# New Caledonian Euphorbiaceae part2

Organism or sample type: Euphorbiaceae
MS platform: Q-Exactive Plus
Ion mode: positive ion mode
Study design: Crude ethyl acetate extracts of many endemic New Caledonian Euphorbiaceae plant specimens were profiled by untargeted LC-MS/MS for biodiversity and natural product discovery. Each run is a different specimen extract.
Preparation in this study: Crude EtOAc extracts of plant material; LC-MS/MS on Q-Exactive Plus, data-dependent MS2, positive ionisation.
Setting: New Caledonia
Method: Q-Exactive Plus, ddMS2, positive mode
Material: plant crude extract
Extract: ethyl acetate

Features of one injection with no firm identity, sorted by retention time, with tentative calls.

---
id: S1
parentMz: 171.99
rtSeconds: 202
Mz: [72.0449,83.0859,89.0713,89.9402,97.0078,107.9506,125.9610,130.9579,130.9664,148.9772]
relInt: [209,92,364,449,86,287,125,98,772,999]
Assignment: Reads as inorganic or metal-containing ion. (p = 0.80)

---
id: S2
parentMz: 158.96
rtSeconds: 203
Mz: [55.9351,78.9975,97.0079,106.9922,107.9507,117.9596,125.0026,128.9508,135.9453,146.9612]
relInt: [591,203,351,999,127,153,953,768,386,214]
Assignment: Reads as inorganic or metal-containing ion. (p = 0.80)

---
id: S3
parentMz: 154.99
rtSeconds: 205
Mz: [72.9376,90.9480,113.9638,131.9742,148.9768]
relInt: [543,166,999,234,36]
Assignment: Reads as inorganic or metal-containing ion. (p = 0.80)

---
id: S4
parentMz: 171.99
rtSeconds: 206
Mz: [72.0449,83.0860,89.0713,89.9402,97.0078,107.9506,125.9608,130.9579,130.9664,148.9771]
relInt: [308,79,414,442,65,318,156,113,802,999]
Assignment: Reads as inorganic or metal-containing ion. (p = 0.80)

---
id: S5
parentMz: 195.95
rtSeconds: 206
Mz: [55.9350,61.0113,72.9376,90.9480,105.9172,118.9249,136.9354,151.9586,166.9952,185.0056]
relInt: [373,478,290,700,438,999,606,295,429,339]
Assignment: Reads as inorganic or metal-containing ion. (p = 0.80)

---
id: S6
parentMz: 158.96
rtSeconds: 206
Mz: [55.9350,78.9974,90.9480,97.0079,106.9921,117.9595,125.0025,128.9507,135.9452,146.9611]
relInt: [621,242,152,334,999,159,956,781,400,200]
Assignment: Reads as inorganic or metal-containing ion. (p = 0.80)

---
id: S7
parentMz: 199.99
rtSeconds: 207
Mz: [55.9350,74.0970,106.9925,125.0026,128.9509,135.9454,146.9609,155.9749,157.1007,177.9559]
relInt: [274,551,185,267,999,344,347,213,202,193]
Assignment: Reads as iron adduct ion (FeC4H13O3Cl+). (p = 0.94)

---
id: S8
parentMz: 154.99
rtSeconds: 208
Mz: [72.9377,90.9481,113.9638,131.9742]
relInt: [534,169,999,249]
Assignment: Reads as inorganic or metal-containing ion. (p = 0.80)

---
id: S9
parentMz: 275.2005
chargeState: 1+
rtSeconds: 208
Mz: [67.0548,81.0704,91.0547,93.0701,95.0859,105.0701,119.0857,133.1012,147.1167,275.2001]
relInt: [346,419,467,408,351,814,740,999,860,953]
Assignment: Low-mass fragments fit 147.1167 C11H15+, 133.1012 C10H13+, 119.0857 C9H11+, 105.0701 C8H9+, 95.0859 C7H11+, 93.0701 C7H9+, 91.0547 C7H7+, 81.0704 C6H9+, 67.0548 C5H7+. Possible markers: 91.0547 (benzyl or tropylium). No confident formula. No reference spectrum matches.

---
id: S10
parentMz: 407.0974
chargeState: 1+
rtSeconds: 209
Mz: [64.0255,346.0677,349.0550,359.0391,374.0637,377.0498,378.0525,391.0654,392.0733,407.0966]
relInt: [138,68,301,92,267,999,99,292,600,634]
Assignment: No confident formula. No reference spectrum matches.

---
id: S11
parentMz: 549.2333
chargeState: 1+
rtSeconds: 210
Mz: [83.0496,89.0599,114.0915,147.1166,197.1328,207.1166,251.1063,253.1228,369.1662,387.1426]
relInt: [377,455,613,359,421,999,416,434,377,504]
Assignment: Low-mass fragments fit 147.1166 C11H15+, 114.0915 C6H12NO+, 89.0599 C4H9O2+, 83.0496 C5H7O+. Possible markers: 89.0599 (polyethylene glycol unit). No confident formula. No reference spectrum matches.

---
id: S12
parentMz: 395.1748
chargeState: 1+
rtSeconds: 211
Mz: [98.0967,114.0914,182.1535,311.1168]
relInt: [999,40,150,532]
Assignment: Low-mass fragments fit 98.0967 C6H12N+. No confident formula. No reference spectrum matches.

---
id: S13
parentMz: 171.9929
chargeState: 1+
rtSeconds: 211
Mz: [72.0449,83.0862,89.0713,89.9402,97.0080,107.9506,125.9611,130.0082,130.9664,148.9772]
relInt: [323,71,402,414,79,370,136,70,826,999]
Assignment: Reads as inorganic or metal-containing ion. (p = 0.80)

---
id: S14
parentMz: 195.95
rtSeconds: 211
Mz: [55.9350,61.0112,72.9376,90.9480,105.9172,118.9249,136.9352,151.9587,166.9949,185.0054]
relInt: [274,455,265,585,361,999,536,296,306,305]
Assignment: Reads as inorganic or metal-containing ion. (p = 0.80)

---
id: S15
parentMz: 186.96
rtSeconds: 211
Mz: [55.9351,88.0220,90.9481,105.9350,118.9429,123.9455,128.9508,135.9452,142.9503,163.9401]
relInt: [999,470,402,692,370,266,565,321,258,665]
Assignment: Reads as inorganic or metal-containing ion. (p = 0.80)

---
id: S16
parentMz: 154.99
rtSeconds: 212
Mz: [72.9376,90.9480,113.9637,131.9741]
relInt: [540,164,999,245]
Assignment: Reads as inorganic or metal-containing ion. (p = 0.80)

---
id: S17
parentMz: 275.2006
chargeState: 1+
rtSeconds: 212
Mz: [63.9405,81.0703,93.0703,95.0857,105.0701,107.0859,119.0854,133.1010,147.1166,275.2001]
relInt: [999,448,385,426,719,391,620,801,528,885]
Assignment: Low-mass fragments fit 147.1166 C11H15+, 133.1010 C10H13+, 119.0854 C9H11+, 107.0859 C8H11+, 105.0701 C8H9+, 95.0857 C7H11+, 93.0703 C7H9+, 81.0703 C6H9+. No confident formula. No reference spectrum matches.

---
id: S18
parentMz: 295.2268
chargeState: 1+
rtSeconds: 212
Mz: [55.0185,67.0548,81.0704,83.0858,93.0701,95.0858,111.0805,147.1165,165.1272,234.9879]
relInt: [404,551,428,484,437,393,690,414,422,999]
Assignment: Low-mass fragments fit 165.1272 C11H17O+, 111.0805 C7H11O+, 95.0858 C7H11+, 93.0701 C7H9+, 83.0858 C6H11+, 81.0704 C6H9+, 67.0548 C5H7+, 55.0185 C3H3O+. No confident formula. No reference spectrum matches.

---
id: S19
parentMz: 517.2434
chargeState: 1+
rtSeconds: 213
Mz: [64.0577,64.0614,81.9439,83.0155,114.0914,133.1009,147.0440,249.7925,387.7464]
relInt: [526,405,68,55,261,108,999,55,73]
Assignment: Low-mass fragments fit 133.1009 C10H13+, 114.0914 C6H12NO+. No confident formula. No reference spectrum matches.

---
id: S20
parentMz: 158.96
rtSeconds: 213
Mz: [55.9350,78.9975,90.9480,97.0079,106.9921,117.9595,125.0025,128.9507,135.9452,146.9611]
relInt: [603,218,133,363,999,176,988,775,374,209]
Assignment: Reads as inorganic or metal-containing ion. (p = 0.80)

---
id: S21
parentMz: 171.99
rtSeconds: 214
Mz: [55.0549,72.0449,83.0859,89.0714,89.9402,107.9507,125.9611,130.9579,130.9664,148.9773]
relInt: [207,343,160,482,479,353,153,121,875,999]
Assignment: Reads as inorganic or metal-containing ion. (p = 0.80)

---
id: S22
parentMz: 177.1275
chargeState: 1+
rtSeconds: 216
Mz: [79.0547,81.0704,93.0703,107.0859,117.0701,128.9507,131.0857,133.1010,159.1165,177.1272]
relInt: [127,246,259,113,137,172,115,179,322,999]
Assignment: Low-mass fragments fit 133.1010 C10H13+, 131.0857 C10H11+, 117.0701 C9H9+, 107.0859 C8H11+, 93.0703 C7H9+, 81.0704 C6H9+, 79.0547 C6H7+. No confident formula. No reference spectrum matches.

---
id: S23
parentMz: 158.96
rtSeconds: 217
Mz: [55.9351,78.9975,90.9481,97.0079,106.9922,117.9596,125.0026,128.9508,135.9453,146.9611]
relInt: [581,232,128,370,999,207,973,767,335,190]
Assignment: Reads as inorganic or metal-containing ion. (p = 0.80)

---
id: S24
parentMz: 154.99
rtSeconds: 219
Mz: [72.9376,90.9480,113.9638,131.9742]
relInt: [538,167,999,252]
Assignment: Reads as inorganic or metal-containing ion. (p = 0.80)

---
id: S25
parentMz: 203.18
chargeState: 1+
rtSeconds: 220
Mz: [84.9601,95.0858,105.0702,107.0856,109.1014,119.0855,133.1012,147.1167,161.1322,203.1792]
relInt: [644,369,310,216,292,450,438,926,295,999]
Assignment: Low-mass fragments fit 161.1322 C12H17+, 147.1167 C11H15+, 133.1012 C10H13+, 119.0855 C9H11+, 109.1014 C8H13+, 107.0856 C8H11+, 105.0702 C8H9+, 95.0858 C7H11+. No confident formula. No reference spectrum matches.

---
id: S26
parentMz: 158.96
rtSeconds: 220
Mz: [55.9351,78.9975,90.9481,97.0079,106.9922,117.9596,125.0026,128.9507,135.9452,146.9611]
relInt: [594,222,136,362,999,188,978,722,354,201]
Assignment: Reads as inorganic or metal-containing ion. (p = 0.80)

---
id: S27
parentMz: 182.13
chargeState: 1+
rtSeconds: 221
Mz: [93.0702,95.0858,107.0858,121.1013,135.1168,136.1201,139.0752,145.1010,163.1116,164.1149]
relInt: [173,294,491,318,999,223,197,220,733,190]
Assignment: Low-mass fragments fit 135.1168 C10H15+, 107.0858 C8H11+, 95.0858 C7H11+, 93.0702 C7H9+. No confident formula. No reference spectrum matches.

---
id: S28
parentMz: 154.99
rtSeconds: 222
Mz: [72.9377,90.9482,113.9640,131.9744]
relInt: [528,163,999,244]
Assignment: Reads as inorganic or metal-containing ion. (p = 0.80)

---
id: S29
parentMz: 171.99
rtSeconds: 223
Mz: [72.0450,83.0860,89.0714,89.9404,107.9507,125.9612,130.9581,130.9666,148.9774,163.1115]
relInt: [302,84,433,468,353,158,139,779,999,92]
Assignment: Reads as inorganic or metal-containing ion. (p = 0.80)

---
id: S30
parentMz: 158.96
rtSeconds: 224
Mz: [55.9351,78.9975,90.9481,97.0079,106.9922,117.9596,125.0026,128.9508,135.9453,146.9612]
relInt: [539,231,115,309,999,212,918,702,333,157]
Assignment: Reads as inorganic or metal-containing ion. (p = 0.80)

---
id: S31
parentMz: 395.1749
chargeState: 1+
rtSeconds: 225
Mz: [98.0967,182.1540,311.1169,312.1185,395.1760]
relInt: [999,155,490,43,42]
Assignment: Low-mass fragments fit 98.0967 C6H12N+. No confident formula. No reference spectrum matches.

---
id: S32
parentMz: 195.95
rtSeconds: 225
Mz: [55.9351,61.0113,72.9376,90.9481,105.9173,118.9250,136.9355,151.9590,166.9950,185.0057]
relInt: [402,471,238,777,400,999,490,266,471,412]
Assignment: Reads as inorganic or metal-containing ion. (p = 0.80)

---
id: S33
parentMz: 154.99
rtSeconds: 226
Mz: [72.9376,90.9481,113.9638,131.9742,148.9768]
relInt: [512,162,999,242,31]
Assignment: Reads as inorganic or metal-containing ion. (p = 0.80)

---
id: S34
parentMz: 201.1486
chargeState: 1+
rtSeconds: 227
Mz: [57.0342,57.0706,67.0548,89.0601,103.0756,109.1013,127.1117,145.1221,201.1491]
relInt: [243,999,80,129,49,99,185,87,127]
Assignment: Low-mass fragments fit 145.1221 C8H17O2+, 127.1117 C8H15O+, 109.1013 C8H13+, 89.0601 C4H9O2+, 67.0548 C5H7+. No confident formula. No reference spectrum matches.
